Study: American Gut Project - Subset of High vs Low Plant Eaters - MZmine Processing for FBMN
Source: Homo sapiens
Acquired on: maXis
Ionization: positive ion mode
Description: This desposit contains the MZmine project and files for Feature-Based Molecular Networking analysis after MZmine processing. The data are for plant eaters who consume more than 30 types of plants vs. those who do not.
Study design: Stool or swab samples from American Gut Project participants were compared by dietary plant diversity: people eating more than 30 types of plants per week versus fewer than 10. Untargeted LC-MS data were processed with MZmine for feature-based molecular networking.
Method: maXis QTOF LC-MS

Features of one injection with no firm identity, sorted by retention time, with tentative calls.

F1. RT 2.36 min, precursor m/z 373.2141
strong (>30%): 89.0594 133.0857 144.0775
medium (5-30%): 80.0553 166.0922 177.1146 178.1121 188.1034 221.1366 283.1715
Likely magnesium adduct ion: MgC11H33N4O8+. (p = 0.58)

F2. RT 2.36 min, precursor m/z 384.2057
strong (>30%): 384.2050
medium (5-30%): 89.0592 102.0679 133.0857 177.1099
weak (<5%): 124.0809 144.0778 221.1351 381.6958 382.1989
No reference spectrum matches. No confident formula. By mass alone: 133.0857 C6H13O3+, 89.0592 C4H9O2+. Possible markers: 133.0857 (polyethylene glycol unit), 89.0592 (polyethylene glycol unit).

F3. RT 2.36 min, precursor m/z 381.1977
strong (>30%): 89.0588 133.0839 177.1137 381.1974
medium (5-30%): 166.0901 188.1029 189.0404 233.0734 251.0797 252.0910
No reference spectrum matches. No confident formula. By mass alone: 89.0588 C4H9O2+. Possible markers: 89.0588 (polyethylene glycol unit).

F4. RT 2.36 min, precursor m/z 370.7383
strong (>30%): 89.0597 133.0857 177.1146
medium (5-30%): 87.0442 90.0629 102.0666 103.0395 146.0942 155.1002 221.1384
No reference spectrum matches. No confident formula. By mass alone: 133.0857 C6H13O3+, 103.0395 C4H7O3+, 89.0597 C4H9O2+, 87.0442 C4H7O2+. Possible markers: 133.0857 (polyethylene glycol unit), 89.0597 (polyethylene glycol unit).

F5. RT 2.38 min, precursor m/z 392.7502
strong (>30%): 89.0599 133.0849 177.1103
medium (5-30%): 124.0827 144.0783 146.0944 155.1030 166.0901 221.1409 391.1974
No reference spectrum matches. No confident formula. By mass alone: 89.0599 C4H9O2+. Possible markers: 89.0599 (polyethylene glycol unit).

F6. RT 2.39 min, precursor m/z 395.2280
strong (>30%): 89.0593 [C4H9O2+] 133.0856 [C6H13O3+] 166.0902 177.1117 [C8H17O4+]
medium (5-30%): 90.0625 134.0876 144.0776 188.1036 221.1373 [C10H21O5+] 283.1744 [C12H27O7+]
Tentative composition C18H35O9+. This scan alone may not settle the call. (p = 0.64)

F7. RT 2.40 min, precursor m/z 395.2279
strong (>30%): 89.0592 [C4H9O2+] 133.0858 [C6H13O3+] 144.0770 177.1132
medium (5-30%): 80.0533 124.0815 166.0896 188.1028 221.1388 [C10H21O5+] 283.1758 [C12H27O7+]
Tentative composition C18H35O9+. This scan alone may not settle the call. (p = 0.64)

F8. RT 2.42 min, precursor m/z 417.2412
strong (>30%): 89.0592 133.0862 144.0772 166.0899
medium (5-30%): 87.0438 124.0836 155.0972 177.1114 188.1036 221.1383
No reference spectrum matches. Ranked ion formulas (unconfirmed): C21H38O6P+ (score 0.29, explains 77%). By mass alone: 133.0862 C6H13O3+, 89.0592 C4H9O2+, 87.0438 C4H7O2+. Possible markers: 133.0862 (polyethylene glycol unit), 89.0592 (polyethylene glycol unit).

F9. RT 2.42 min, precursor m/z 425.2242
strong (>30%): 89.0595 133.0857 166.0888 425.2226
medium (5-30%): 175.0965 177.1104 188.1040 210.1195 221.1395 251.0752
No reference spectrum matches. No confident formula. By mass alone: 133.0857 C6H13O3+, 89.0595 C4H9O2+. Possible markers: 133.0857 (polyethylene glycol unit), 89.0595 (polyethylene glycol unit).

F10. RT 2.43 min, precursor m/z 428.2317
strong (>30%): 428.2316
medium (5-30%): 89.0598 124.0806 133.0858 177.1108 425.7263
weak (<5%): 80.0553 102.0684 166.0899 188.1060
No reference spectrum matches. No confident formula. By mass alone: 133.0858 C6H13O3+, 89.0598 C4H9O2+. Possible markers: 133.0858 (polyethylene glycol unit), 89.0598 (polyethylene glycol unit).

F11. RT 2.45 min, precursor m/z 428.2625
strong (>30%): 89.0593 [C4H9O2+] 124.0801 133.0855 [C6H13O3+] 177.1113 [C8H17O4+]
medium (5-30%): 80.0551 87.0445 [C4H7O2+] 102.0667 146.0943 155.0990 425.7235
Tentative composition C22H38NO7+. The call may need more than this one scan. (p = 0.56)

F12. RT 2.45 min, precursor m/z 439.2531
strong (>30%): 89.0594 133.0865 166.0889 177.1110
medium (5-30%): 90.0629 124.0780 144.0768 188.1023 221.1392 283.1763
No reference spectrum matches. No confident formula. By mass alone: 89.0594 C4H9O2+. Possible markers: 89.0594 (polyethylene glycol unit).

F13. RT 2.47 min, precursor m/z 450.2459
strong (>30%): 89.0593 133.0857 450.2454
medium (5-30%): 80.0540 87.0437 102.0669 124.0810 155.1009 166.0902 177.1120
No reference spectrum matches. No confident formula. By mass alone: 133.0857 C6H13O3+, 89.0593 C4H9O2+, 87.0437 C4H7O2+. Possible markers: 133.0857 (polyethylene glycol unit), 89.0593 (polyethylene glycol unit).

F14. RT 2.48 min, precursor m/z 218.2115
strong (>30%): 218.2114 [C12H28NO2+ (precursor)]
medium (5-30%): 88.0754 106.0858 200.1997 [C12H26NO+]
weak (<5%): 102.0935 131.0829 162.0998 175.0903 199.0764 199.1786
Composition C12H28NO2+; not identified further. This scan alone may not settle the call. (p = 0.98)

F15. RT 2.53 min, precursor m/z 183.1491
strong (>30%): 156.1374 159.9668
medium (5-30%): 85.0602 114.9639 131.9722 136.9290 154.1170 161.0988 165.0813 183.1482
Composition C10H19N2O+; not identified further. This scan alone may not settle the call.

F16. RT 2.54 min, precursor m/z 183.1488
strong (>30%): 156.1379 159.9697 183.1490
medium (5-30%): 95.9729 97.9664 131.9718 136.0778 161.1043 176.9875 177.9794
Likely formula C10H18N2O ([M+H]+, ion C10H19N2O+). Some main peaks are unassigned, so the spectrum may be mixed.

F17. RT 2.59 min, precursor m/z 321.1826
strong (>30%): 126.0917 [C7H12NO+] 150.0915 [C9H12NO+] 168.1012 [C9H14NO2+] 178.0863 [C10H12NO2+] 196.0966 [C10H14NO3+] 215.1258 [C11H19O4+] 293.1851 [C16H25N2O3+] 303.1750 321.1808 [C17H25N2O4+ (precursor)]
medium (5-30%): 275.1779
Likely formula C17H24N2O4 ([M+H]+, ion C17H25N2O4+). (p = 0.72)

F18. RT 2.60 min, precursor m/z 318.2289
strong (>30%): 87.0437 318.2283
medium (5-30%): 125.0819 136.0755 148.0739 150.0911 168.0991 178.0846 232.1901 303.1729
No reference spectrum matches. No confident formula. By mass alone: 87.0437 C4H7O2+.

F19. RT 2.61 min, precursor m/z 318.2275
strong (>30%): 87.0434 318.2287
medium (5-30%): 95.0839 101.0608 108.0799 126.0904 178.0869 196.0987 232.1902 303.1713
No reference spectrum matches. Ranked ion formulas (unconfirmed): C16H32NO5+ (score 0.40, explains 44%). By mass alone: 108.0799 C7H10N+, 87.0434 C4H7O2+.

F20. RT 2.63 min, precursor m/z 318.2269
strong (>30%): 87.0442 [C4H7O2+] 150.0914 [C9H12NO+] 303.1714 318.2280 [C16H32NO5+ (precursor)]
medium (5-30%): 88.0470 108.0787 136.0777 168.0983 178.0858 196.0992
Tentative composition C16H32NO5+. (p = 0.57)

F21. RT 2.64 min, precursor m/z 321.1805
strong (>30%): 136.0734 150.0917 [C9H12NO+] 168.1025 178.0869 196.0952 [C10H14NO3+] 303.1690 [C17H23N2O3+] 321.1799 [C17H25N2O4+ (precursor)]
medium (5-30%): 108.0796 [C7H10N+] 126.0916 [C7H12NO+] 293.1888
Likely formula C17H24N2O4 ([M+H]+, ion C17H25N2O4+). (p = 0.86)

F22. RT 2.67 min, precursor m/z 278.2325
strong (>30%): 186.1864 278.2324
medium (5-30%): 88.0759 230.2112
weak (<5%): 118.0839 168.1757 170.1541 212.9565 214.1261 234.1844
Tentative composition C14H32NO4+. This scan alone may not settle the call.

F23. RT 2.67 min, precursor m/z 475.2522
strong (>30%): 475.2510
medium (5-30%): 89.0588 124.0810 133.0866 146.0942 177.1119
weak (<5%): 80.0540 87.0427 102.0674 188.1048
Tentative composition C21H40NaO10+. This ion alone may not settle the call.

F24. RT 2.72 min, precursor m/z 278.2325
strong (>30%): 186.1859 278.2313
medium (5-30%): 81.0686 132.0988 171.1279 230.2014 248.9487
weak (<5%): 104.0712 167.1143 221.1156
Tentative composition C14H32NO4+. This scan alone may not settle the call.

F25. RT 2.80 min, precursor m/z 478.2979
strong (>30%): 380.3297 [C27H42N+] 381.3326 398.3440 478.2966 [C27H44NO4S+ (precursor)]
medium (5-30%): 89.0590 133.0907 177.1124 399.3416 476.3511
weak (<5%): 95.0865
Tentative composition C27H44NO4S+. (p = 0.61)

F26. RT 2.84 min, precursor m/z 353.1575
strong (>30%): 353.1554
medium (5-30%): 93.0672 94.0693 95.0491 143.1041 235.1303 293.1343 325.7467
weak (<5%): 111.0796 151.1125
Tentative composition C16H26NaO7+.

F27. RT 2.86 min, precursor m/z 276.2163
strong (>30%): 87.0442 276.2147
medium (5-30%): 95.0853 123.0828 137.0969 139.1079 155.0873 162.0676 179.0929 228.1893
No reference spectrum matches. Ranked ion formulas (unconfirmed): C14H30NO4+ (score 0.21, explains 33%). By mass alone: 87.0442 C4H7O2+.

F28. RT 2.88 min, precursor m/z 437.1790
strong (>30%): 235.1304 [C12H20NaO3+] 377.1576 437.1796 [C20H30NaO9+ (precursor)]
medium (5-30%): 91.0554 143.1057 [C8H15O2+] 159.1178 175.1118 [C12H15O+] 317.1346 [C16H22NaO5+] 378.1638 379.1705 [C18H28NaO7+]
Tentative composition C20H30NaO9+. (p = 0.59)

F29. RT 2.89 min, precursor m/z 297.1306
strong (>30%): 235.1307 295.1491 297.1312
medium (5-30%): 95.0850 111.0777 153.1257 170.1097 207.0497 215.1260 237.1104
Composition C13H22NaO6+; not identified further. This scan alone may not settle the call.

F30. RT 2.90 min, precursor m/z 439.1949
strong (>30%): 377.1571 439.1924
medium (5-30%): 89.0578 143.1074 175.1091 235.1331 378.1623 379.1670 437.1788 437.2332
Tentative composition C20H32NaO9+. This scan alone may not settle the call.

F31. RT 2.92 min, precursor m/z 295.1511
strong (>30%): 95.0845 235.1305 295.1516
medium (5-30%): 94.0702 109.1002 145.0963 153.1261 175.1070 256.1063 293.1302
Tentative composition C14H24NaO5+. This scan alone may not settle the call.

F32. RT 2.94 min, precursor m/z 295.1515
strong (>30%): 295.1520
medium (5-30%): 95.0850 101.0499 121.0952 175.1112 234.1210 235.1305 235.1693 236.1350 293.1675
Tentative composition C14H24NaO5+.

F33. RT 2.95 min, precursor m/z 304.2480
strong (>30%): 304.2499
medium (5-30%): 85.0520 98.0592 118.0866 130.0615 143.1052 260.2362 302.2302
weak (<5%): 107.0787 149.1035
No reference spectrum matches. Ranked ion formulas (unconfirmed): C16H34NO4+ (score 0.54, explains 57%). By mass alone: 118.0866 C5H12NO2+.

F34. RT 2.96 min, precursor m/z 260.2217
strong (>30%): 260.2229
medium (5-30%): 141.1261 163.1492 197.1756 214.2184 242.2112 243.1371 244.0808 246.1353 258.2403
Tentative composition C14H30NO3+.
